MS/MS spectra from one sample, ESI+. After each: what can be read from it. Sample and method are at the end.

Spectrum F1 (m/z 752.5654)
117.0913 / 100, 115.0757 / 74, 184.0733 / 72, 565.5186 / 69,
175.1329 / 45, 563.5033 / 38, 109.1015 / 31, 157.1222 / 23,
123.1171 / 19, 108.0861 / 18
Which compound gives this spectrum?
By mass alone: 123.1171 C9H15+, 117.0913 C6H13O2+, 115.0757 C6H11O2+, 109.1015 C8H13+. Formula: undetermined. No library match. Elutes at 53.6 min.

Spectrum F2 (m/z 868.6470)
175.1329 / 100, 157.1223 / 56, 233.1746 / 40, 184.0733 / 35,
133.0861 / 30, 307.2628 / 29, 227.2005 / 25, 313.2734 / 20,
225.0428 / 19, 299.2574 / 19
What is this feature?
Formula: undetermined. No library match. Elutes at 53.6 min.

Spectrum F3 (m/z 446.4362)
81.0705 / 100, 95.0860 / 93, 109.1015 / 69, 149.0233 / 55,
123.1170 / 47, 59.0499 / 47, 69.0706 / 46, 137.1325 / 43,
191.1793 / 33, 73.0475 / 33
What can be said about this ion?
By mass alone: 137.1325 C10H17+, 123.1170 C9H15+, 109.1015 C8H13+, 95.0860 C7H11+, 81.0705 C6H9+, 69.0706 C5H9+, 59.0499 C3H7O+. Formula: undetermined. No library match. Elutes at 53.6 min.

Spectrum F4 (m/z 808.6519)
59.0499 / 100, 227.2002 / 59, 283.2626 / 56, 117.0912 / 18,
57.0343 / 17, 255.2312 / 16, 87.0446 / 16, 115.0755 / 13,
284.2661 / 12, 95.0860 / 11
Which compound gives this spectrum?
By mass alone: 95.0860 C7H11+, 87.0446 C4H7O2+, 59.0499 C3H7O+, 57.0343 C3H5O+. Formula: undetermined. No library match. Elutes at 53.6 min.

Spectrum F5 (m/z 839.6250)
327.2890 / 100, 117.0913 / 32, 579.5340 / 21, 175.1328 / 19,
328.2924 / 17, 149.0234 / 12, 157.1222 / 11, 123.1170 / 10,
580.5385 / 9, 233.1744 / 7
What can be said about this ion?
By mass alone: 123.1170 C9H15+, 117.0913 C6H13O2+. Formula: undetermined. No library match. Elutes at 53.7 min.

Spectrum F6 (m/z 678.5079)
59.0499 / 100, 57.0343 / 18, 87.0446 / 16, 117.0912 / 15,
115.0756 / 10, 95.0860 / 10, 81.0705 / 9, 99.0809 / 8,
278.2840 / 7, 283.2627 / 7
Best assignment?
By mass alone: 115.0756 C6H11O2+, 99.0809 C6H11O+, 95.0860 C7H11+, 87.0446 C4H7O2+, 81.0705 C6H9+, 59.0499 C3H7O+, 57.0343 C3H5O+. Formula: undetermined. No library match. Elutes at 53.7 min.

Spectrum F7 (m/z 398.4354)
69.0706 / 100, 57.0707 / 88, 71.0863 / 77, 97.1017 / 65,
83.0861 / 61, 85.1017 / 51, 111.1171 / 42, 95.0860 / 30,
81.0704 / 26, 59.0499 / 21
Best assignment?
By mass alone: 111.1171 C8H15+, 97.1017 C7H13+, 95.0860 C7H11+, 85.1017 C6H13+, 83.0861 C6H11+, 81.0704 C6H9+, 71.0863 C5H11+, 69.0706 C5H9+, 59.0499 C3H7O+, 57.0707 C4H9+. Formula: undetermined. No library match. Elutes at 53.8 min.

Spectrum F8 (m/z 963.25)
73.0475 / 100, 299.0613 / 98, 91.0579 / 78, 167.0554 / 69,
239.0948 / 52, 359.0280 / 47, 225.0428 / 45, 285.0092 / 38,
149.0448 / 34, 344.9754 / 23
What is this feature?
Reads as siloxane background ion. (p = 0.95). Elutes at 53.8 min.

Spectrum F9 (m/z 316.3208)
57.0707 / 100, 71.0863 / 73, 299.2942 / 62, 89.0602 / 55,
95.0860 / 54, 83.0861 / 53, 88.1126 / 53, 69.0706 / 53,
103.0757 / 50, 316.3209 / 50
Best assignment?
By mass alone: 103.0757 C5H11O2+, 95.0860 C7H11+, 89.0602 C4H9O2+, 88.1126 C5H14N+, 83.0861 C6H11+, 71.0863 C5H11+, 69.0706 C5H9+, 57.0707 C4H9+. Formula: undetermined. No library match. Elutes at 53.8 min.

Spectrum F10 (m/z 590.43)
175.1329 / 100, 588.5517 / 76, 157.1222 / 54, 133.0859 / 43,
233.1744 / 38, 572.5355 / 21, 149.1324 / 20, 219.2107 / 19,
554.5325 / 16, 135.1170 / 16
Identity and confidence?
By mass alone: 149.1324 C11H17+, 135.1170 C10H15+. Formula: undetermined. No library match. Elutes at 53.9 min.

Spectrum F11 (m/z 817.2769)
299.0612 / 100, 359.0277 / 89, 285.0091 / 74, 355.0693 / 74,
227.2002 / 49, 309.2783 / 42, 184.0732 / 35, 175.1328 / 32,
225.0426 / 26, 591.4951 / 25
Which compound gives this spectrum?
Reads as siloxane background ion. (p = 0.95). Elutes at 53.9 min.

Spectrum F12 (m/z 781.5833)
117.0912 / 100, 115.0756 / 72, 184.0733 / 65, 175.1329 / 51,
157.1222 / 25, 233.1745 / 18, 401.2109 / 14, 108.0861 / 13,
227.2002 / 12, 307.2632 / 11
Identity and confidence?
By mass alone: 117.0912 C6H13O2+, 115.0756 C6H11O2+. Formula: undetermined. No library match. Elutes at 54.0 min.

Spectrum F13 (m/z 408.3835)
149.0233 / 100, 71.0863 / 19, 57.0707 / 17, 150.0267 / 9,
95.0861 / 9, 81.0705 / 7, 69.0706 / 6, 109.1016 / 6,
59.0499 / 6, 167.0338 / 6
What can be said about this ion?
By mass alone: 109.1016 C8H13+, 95.0861 C7H11+, 81.0705 C6H9+, 71.0863 C5H11+, 69.0706 C5H9+, 59.0499 C3H7O+, 57.0707 C4H9+. Formula: undetermined. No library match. Elutes at 54.0 min.

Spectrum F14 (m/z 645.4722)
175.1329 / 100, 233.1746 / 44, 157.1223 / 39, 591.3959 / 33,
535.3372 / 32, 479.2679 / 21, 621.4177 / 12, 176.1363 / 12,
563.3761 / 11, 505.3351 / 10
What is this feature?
Formula: undetermined. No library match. Elutes at 54.1 min.

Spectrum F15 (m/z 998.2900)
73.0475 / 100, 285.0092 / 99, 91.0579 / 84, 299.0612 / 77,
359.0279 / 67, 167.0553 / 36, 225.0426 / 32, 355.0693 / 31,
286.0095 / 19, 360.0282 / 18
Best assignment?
Reads as siloxane background ion. (p = 0.95). Elutes at 54.1 min.

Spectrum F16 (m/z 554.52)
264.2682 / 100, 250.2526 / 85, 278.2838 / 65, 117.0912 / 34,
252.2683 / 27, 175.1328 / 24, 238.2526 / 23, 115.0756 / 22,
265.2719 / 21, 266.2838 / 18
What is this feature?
By mass alone: 117.0912 C6H13O2+, 115.0756 C6H11O2+. Formula: undetermined. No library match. Elutes at 54.1 min.

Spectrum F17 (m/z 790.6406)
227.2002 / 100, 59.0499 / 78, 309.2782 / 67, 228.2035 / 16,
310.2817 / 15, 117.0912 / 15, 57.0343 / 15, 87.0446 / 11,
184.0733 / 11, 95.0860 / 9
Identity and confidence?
By mass alone: 95.0860 C7H11+, 87.0446 C4H7O2+, 59.0499 C3H7O+, 57.0343 C3H5O+. Formula: undetermined. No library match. Elutes at 54.1 min.

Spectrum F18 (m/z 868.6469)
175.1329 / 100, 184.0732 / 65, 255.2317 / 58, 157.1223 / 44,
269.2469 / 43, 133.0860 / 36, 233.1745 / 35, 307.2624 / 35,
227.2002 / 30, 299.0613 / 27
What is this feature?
Formula: undetermined. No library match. Elutes at 54.2 min.

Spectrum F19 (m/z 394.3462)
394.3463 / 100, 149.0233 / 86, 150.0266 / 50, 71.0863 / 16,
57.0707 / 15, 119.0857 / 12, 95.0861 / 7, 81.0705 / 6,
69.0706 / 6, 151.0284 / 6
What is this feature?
By mass alone: 119.0857 C9H11+, 95.0861 C7H11+, 81.0705 C6H9+, 71.0863 C5H11+, 69.0706 C5H9+, 57.0707 C4H9+. Formula: undetermined. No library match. Elutes at 54.2 min.

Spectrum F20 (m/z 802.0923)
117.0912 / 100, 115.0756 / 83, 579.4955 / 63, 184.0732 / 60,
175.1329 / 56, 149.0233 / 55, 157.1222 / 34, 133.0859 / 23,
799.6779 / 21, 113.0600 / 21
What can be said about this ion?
By mass alone: 115.0756 C6H11O2+, 113.0600 C6H9O2+. Formula: undetermined. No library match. Elutes at 54.2 min.

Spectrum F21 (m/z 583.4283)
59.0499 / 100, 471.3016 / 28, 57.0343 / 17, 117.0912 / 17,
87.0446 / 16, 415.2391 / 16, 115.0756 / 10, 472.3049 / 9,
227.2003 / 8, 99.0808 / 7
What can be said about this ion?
By mass alone: 115.0756 C6H11O2+, 99.0808 C6H11O+, 87.0446 C4H7O2+, 59.0499 C3H7O+, 57.0343 C3H5O+. Formula: undetermined. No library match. Elutes at 54.2 min.

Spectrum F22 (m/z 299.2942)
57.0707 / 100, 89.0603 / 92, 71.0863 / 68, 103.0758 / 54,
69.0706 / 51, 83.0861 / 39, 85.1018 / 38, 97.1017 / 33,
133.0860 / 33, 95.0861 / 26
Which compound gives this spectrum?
By mass alone: 103.0758 C5H11O2+, 97.1017 C7H13+, 95.0861 C7H11+, 89.0603 C4H9O2+, 85.1018 C6H13+, 83.0861 C6H11+, 71.0863 C5H11+, 69.0706 C5H9+, 57.0707 C4H9+. Formula: undetermined. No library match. Elutes at 54.2 min.

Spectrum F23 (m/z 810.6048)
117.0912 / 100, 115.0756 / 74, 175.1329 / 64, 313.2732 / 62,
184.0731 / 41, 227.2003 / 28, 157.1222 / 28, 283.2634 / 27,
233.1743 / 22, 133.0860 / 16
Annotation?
By mass alone: 117.0912 C6H13O2+, 115.0756 C6H11O2+. Formula: undetermined. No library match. Elutes at 54.2 min.

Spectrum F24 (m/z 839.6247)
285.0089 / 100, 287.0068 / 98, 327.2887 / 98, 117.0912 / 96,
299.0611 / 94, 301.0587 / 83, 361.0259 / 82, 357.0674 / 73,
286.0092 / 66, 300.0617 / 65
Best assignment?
Formula: undetermined. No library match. Elutes at 54.2 min.

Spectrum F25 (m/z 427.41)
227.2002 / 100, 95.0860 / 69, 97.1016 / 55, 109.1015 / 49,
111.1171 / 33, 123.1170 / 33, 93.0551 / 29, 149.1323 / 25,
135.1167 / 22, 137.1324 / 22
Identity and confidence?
By mass alone: 135.1167 C10H15+, 123.1170 C9H15+, 111.1171 C8H15+, 109.1015 C8H13+, 97.1016 C7H13+, 95.0860 C7H11+, 93.0551 C3H9O3+. Formula: undetermined. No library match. Elutes at 54.2 min.

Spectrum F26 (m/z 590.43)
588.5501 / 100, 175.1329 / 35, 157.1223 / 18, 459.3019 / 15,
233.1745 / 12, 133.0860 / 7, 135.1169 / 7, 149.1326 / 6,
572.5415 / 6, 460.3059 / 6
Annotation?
By mass alone: 149.1326 C11H17+, 135.1169 C10H15+. Formula: undetermined. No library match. Elutes at 54.3 min.

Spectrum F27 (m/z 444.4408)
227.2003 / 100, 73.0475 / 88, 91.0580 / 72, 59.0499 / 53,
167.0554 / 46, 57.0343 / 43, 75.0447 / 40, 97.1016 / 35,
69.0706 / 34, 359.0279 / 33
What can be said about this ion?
By mass alone: 97.1016 C7H13+, 75.0447 C3H7O2+, 69.0706 C5H9+, 59.0499 C3H7O+, 57.0343 C3H5O+. Formula: undetermined. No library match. Elutes at 54.3 min.

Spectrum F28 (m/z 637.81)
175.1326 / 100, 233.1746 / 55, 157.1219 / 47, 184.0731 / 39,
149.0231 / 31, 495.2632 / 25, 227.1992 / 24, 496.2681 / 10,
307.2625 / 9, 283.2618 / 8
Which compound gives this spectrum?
Formula: undetermined. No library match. Elutes at 54.4 min.

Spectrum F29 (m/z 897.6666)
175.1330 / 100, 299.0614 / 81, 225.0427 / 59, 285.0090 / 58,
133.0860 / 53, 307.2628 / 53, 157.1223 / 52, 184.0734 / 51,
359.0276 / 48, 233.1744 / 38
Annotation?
Formula: undetermined. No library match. Elutes at 54.5 min.

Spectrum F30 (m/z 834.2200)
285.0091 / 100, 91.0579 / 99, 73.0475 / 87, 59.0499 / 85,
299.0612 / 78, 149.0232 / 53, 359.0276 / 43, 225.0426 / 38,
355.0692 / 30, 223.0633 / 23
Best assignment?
Reads as siloxane background ion. (p = 0.95). Elutes at 54.5 min.

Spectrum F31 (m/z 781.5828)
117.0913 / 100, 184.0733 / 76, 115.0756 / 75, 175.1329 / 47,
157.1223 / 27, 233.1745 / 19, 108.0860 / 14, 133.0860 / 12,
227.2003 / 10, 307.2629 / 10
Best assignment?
By mass alone: 117.0913 C6H13O2+, 115.0756 C6H11O2+. Formula: undetermined. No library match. Elutes at 54.5 min.

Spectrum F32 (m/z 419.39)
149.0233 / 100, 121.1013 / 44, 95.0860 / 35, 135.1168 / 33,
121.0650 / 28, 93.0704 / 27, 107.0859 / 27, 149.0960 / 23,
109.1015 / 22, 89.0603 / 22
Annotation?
By mass alone: 135.1168 C10H15+, 121.1013 C9H13+, 109.1015 C8H13+, 107.0859 C8H11+, 95.0860 C7H11+, 93.0704 C7H9+, 89.0603 C4H9O2+. Formula: undetermined. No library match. Elutes at 54.5 min.

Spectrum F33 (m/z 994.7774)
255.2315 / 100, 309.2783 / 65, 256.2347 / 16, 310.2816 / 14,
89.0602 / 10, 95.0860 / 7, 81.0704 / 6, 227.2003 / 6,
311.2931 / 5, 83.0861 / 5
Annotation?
By mass alone: 95.0860 C7H11+, 89.0602 C4H9O2+, 81.0704 C6H9+. Formula: undetermined. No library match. Elutes at 54.5 min.

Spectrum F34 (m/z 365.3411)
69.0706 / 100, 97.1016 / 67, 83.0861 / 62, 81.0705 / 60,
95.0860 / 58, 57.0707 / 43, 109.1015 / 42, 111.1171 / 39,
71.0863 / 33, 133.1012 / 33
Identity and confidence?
By mass alone: 111.1171 C8H15+, 109.1015 C8H13+, 97.1016 C7H13+, 95.0860 C7H11+, 83.0861 C6H11+, 81.0705 C6H9+, 71.0863 C5H11+, 69.0706 C5H9+, 57.0707 C4H9+. Formula: undetermined. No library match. Elutes at 54.6 min.

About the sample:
Source: Theonella swinhoei
MS platform: Q Exactive
Preparation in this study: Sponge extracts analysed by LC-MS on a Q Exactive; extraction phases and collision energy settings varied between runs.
Title: Theonella swinhoei (white chemotype)
MassIVE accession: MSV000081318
